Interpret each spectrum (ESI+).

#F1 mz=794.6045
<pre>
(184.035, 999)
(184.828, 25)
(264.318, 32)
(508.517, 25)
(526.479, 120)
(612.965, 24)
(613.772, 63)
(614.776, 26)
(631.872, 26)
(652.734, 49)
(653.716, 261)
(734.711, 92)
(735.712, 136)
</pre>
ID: Ion formula probably C46H85NO7P+. A better scan would help confirm this. Retention 61.2 min.

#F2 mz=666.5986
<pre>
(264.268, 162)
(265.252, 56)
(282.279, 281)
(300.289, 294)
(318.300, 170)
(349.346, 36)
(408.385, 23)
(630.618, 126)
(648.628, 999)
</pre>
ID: Ion formula probably C41H80NO5+. Some main peaks are unassigned, so the spectrum may be mixed. Retention 62.6 min.

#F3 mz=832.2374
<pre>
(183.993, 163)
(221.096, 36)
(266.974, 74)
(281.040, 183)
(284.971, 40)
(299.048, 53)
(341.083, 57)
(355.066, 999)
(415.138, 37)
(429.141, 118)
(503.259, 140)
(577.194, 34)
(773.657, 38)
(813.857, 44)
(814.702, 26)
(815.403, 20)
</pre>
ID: Reads as siloxane background ion. A better scan would help confirm this. Retention 65.1 min.

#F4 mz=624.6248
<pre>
(91.054, 283) <C7H7+>
(93.070, 822) <C7H9+>
(95.085, 999) <C7H11+>
(105.070, 227) <C8H9+>
(107.085, 588) <C8H11+>
(109.101, 600) <C8H13+>
(119.085, 263) <C9H11+>
(121.101, 664) <C9H13+>
(123.117, 370) <C9H15+>
(133.101, 341) <C10H13+>
(135.117, 390) <C10H15+>
(137.132, 161) <C10H17+>
(147.117, 243) <C11H15+>
(149.132, 215) <C11H17+>
(161.132, 244) <C12H17+>
(163.148, 464) <C12H19+>
(175.148, 214) <C13H19+>
(263.237, 264) <C18H31O+>
</pre>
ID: Ion formula probably C40H82NO3+. Retention 64.4 min.

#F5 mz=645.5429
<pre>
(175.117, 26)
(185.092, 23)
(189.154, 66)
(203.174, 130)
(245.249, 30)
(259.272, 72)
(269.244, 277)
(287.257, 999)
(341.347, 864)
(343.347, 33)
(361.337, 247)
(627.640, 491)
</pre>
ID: The ion is C41H73O5+. A better scan would help confirm this. Some main peaks are unassigned, so the spectrum may be mixed. Retention 61.5 min.

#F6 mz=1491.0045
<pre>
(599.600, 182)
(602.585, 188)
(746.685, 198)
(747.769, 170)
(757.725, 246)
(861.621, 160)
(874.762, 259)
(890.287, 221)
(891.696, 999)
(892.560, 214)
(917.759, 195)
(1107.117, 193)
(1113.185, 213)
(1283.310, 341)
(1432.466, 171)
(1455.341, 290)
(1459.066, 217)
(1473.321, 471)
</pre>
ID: Ion formula probably C83H146NO17P2+. Some main peaks are unassigned, so the spectrum may be mixed. Retention 63.8 min.

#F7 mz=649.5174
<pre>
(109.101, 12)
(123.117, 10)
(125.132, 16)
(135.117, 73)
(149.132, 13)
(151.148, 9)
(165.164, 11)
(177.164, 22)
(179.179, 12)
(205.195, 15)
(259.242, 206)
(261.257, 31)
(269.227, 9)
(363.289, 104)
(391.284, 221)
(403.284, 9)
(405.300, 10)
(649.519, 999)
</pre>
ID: Formula candidates: C43H69O4+, score 0.40. Fragments with one fitting formula: 165.164 C12H21+, 149.132 C11H17+, 135.117 C10H15+, 125.132 C9H17+, 109.101 C8H13+. Retention 62.3 min.

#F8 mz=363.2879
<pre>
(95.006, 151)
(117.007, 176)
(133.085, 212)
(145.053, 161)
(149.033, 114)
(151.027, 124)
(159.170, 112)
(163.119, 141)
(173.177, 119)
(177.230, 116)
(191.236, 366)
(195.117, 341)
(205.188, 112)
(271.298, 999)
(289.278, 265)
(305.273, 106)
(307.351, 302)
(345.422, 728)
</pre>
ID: Ion formula probably C23H39O3+. Some main peaks are unassigned, so the spectrum may be mixed. Retention 62.6 min.

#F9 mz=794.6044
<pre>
(125.000, 73) <C2H6O4P+>
(146.982, 100)
(184.073, 999) <C5H15NO4P+>
(185.077, 21)
(252.268, 107) <C17H34N+>
(264.268, 829) <C18H34N+>
(265.272, 52)
(282.279, 97) <C18H36NO+>
(307.299, 31)
(368.389, 21)
</pre>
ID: Ion C46H85NO7P+, likely [M+H]+ of C46H84NO7P; structure open. Class: Glycerophospholipids. Retention 63.2 min.

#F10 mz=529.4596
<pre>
(107.049, 103) <C7H7O+>
(149.060, 112) <C9H9O2+>
(159.116, 34)
(161.096, 114) <C11H13O+>
(163.112, 85) <C11H15O+>
(183.117, 58) <C14H15+>
(201.127, 101) <C14H17O+>
(203.107, 46) <C13H15O2+>
(205.122, 32)
(213.164, 30)
(217.158, 121) <C15H21O+>
(219.174, 805) <C15H23O+>
(231.174, 95) <C16H23O+>
(233.190, 140) <C16H25O+>
(235.169, 999) <C15H23O2+>
(259.169, 159) <C17H23O2+>
(487.450, 546) <C33H59O2+>
(529.461, 468) <C35H61O3+ precursor>
</pre>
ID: Ion formula probably C35H61O3+. Retention 64.6 min.
Possible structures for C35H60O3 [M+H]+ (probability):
12% CCCCCCCCCCCCCCCCCCOC(=O)C=Cc1cc(C(C)(C)C)c(O)c(C(C)(C)C)c1
88% something else

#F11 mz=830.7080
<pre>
(184.073, 216) <C5H15NO4P+>
(309.279, 841) <C20H37O2+>
(311.294, 999) <C20H39O2+>
</pre>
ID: Ion C47H97N3O6P+, likely [M+NH4]+ of C47H93N2O6P; structure open. Retention 61.7 min.

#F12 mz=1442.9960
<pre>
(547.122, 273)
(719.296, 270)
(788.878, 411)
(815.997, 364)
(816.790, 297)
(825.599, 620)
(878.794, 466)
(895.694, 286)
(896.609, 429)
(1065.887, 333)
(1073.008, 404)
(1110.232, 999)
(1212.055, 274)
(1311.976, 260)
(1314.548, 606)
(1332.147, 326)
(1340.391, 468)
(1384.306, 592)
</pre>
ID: Ion formula probably C79H146NO17P2+. A better scan would help confirm this. Some main peaks are unassigned, so the spectrum may be mixed. Retention 63.8 min.

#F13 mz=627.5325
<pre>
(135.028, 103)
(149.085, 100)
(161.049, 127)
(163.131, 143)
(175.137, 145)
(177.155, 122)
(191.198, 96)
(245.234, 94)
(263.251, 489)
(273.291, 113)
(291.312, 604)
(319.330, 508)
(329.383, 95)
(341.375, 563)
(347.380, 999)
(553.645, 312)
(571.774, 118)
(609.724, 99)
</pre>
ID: The ion is C41H71O4+. A better scan would help confirm this. Some main peaks are unassigned, so the spectrum may be mixed. Retention 65.2 min.

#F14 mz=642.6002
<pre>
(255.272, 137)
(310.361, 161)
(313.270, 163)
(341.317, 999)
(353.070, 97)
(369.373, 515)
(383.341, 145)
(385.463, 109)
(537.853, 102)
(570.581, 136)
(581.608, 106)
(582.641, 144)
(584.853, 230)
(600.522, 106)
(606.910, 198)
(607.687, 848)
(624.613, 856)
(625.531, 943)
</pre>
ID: Ion formula probably C39H80NO5+. Retention 65.1 min.

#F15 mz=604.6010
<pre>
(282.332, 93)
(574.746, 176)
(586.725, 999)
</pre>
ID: The ion is C40H78NO2+. A better scan would help confirm this. Some main peaks are unassigned, so the spectrum may be mixed. Retention 63.6 min.

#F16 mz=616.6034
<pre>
(250.253, 138) <C17H32N+>
(262.253, 999) <C18H32N+>
(263.256, 45)
(280.263, 190) <C18H34NO+>
(354.373, 25)
</pre>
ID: A weak lead: Cer 41:2;O2, C41H79NO3, [M+H-H2O]+. Retention 63.1 min.

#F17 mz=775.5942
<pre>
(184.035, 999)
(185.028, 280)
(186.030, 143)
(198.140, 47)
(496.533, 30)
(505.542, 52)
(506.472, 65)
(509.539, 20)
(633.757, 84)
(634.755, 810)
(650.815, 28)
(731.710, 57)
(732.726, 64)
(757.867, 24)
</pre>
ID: Ion formula probably C42H84N2O8P+. Retention 62.1 min.

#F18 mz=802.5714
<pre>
(120.966, 566)
(145.998, 128) <C2H6NNaO3P+>
(164.008, 894) <C2H8NNaO4P+>
(184.073, 934)
(185.077, 154)
(186.077, 76)
(198.089, 127)
(307.299, 349) <C21H39O+>
(414.274, 88)
(445.269, 118)
(491.253, 457) <C25H41NaO6P+>
(639.571, 181)
(661.552, 694) <C43H74NaO3+>
(662.555, 86)
(679.563, 103)
(759.529, 999) <C43H77NaO7P+>
(760.533, 129)
(802.569, 105) <C45H82NNaO7P+ precursor>
</pre>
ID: Ion formula probably C45H82NNaO7P+. Retention 60.6 min.

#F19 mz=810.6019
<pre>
(146.982, 175)
(184.073, 999) <C5H15NO4P+>
(418.340, 28)
(605.549, 48) <C39H73O4+>
(626.584, 576) <C42H76NO2+>
(627.591, 486) <C39H79O5+>
(750.577, 603) <C44H81NO6P+>
(751.461, 31)
(751.585, 572) <C44H82NO6P+•>
</pre>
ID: Ion C46H85NO8P+, likely [M+H]+ of C46H84NO8P; structure open. Retention 62.9 min.

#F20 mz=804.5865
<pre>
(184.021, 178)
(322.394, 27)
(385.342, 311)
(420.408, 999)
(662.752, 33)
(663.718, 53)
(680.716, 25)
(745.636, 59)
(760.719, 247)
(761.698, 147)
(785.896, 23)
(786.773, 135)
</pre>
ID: The ion is C47H83NO7P+. A better scan would help confirm this. Some main peaks are unassigned, so the spectrum may be mixed. Retention 60.9 min.

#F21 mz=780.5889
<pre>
(361.333, 226) <C21H45O4+>
(389.369, 239)
(392.345, 592)
(420.390, 999)
(639.681, 69)
(721.627, 81)
(762.730, 203)
</pre>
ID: The ion is C45H83NO7P+. A better scan would help confirm this. Retention 61.7 min.

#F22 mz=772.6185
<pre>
(184.060, 999) <C8H10NO4+>
(184.824, 26)
(221.086, 73)
(281.089, 25)
(295.123, 77)
(369.180, 103) <C19H30O5P+>
(504.603, 109)
(508.531, 34)
(712.735, 20)
(755.172, 38)
</pre>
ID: A weak lead: PC 36:0, C44H88NO8P, [M+H-H2O]+. Retention 65.3 min.

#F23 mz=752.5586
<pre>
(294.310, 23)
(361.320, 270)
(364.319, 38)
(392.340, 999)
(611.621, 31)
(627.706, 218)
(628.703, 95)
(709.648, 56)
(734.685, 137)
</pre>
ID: Ion formula probably C43H79NO7P+. Retention 62.0 min.

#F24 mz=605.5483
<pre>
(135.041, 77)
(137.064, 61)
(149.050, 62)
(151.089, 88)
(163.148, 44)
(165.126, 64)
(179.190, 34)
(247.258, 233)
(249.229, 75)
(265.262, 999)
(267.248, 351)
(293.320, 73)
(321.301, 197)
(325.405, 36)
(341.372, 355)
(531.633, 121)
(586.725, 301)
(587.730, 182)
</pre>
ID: The ion is C39H73O4+. A better scan would help confirm this. Some main peaks are unassigned, so the spectrum may be mixed. Retention 63.4 min.

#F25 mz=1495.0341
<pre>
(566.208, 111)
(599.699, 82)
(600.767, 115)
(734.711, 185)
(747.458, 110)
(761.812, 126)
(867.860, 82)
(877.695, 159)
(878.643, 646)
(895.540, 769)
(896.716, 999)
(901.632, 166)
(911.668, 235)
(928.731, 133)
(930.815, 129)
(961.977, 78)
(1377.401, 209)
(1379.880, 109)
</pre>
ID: Ion formula probably C83H150NO17P2+. Some main peaks are unassigned, so the spectrum may be mixed. Retention 65.4 min.

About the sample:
Species: Papio anubis
MS platform: LTQ Orbitrap Velos (Thermo Scientific)
Material: fetal cardiac tissue
Title: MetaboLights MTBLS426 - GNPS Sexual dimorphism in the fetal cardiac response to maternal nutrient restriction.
